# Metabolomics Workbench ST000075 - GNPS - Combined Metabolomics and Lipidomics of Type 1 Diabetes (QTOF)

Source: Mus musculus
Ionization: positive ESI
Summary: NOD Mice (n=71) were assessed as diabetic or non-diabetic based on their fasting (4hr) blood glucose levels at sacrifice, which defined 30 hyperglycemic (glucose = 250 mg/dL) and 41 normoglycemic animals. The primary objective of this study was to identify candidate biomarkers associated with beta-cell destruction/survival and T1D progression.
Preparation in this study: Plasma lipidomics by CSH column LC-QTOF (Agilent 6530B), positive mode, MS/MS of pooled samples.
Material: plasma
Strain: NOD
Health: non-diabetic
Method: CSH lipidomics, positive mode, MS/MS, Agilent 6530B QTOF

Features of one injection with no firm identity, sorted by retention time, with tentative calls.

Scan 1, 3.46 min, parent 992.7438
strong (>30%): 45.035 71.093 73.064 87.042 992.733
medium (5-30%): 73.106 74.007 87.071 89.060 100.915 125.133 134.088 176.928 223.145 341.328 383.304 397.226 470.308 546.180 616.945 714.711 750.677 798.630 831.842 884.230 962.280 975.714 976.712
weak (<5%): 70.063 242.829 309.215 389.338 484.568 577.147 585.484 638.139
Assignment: Precursor loses NH3 to 975.714. Fragments with one fitting formula: 125.133 C9H17+, 89.060 C4H9O2+. Formula: undetermined. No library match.

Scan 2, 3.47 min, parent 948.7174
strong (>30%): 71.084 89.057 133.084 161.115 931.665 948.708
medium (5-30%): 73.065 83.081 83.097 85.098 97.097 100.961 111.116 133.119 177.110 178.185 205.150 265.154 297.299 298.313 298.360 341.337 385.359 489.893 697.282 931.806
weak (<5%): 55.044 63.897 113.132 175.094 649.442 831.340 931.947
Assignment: Fragments with one fitting formula: 111.116 C8H15+, 73.065 C4H9O+. Formula: undetermined. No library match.

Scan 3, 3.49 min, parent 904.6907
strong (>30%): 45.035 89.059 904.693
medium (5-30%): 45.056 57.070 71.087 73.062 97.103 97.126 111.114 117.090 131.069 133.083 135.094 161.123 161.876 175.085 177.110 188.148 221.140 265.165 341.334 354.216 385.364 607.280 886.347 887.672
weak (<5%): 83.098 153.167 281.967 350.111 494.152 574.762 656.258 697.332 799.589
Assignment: Fragments with one fitting formula: 89.059 C4H9O2+, 57.070 C4H9+. Formula: undetermined. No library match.

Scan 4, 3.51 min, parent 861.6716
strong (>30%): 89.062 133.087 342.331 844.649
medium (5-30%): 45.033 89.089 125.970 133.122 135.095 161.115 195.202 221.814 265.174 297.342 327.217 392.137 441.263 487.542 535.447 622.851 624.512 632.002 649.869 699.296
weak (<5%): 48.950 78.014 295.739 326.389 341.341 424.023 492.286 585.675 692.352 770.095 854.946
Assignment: Fragments with one fitting formula: 133.122 C7H17O2+, 45.033 C2H5O+. Formula: undetermined. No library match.

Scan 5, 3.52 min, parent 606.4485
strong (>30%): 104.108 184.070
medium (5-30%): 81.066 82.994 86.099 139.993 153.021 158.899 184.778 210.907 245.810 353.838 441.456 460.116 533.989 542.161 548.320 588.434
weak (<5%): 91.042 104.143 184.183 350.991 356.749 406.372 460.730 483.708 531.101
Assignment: The ion is C32H65NO7P+.

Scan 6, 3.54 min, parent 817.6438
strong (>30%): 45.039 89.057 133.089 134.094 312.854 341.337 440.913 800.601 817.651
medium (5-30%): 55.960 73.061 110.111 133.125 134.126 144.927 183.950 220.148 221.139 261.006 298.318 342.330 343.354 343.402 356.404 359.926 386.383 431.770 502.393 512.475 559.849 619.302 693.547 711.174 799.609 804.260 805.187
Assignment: Tentative composition C42H90NO13+. The selected precursor is its M+1 isotope peak.

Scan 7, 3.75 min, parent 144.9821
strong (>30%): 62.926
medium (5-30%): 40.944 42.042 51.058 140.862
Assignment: Tentative composition C2H7ClO3P+. Some main peaks are unassigned, so the spectrum may be mixed.

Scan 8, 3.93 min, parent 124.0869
strong (>30%): 42.034 [C2H4N+] 78.028
medium (5-30%): 42.049 42.069 58.042 83.061 [C4H7N2+] 107.062
weak (<5%): 85.065
Assignment: Tentative composition C6H10N3+. The call may need more than this one scan.
Candidates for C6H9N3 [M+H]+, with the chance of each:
  2,4,6-trimethyl-1,3,5-triazine, Cc1nc(C)nc(C)n1 0.18
  other 0.82

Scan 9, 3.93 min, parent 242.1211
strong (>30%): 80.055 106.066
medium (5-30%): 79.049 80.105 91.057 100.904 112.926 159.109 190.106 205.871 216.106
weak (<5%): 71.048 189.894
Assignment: Tentative composition C12H20NO2S+. This scan alone may not settle the call.

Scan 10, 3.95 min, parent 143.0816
strong (>30%): 43.019 [C2H3O+] 92.114
medium (5-30%): 43.036 52.015
Assignment: Ion C6H11N2O2+, likely [M+H]+ of C6H10N2O2; structure open.

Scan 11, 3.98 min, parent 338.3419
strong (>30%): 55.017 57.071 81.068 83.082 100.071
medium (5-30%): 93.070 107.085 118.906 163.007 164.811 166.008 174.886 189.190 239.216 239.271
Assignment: The ion is C22H44NO+. This scan alone may not settle the call. Some main peaks are unassigned, so the spectrum may be mixed.

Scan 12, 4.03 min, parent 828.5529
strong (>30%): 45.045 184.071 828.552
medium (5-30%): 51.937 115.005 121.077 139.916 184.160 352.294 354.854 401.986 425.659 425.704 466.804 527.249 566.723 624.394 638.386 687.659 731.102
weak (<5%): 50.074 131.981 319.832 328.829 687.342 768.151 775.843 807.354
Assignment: Tentative composition C48H79NO8P+.

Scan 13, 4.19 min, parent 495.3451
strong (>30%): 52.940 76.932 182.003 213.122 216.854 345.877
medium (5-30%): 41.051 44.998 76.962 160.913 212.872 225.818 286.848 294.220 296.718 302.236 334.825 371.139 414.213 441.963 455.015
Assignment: Tentative composition C27H52KO5+. Another ion of the same compound would help confirm this. Some main peaks are unassigned, so the spectrum may be mixed.

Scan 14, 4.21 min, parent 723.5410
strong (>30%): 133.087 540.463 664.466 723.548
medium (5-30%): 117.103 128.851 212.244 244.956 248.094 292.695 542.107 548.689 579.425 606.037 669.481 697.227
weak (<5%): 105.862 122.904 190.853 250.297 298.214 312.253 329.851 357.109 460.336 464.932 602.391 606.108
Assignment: Precursor loses C3H9N to 664.466. Fragments with one fitting formula: 133.087 C6H13O3+, 117.103 C5H13N2O+. Formula: undetermined. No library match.

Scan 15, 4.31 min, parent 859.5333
strong (>30%): 599.503 [C39H67O4+]
medium (5-30%): 163.150 171.117 [C13H15+] 245.226 [C18H29+] 261.042 269.208 313.274 [C19H37O3+]
weak (<5%): 91.065 121.102 [C9H13+] 316.050
Assignment: Ion C45H80O13P+, likely [M+H]+ of C45H79O13P; structure open. Class: Glycerophospholipids.

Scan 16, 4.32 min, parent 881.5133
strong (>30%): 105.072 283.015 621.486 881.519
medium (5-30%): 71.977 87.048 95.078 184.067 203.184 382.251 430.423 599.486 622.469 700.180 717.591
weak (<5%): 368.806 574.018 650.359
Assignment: Ion C45H79NaO13P+, likely [M+Na]+ of C45H79O13P; structure open. Class: Glycerophospholipids.
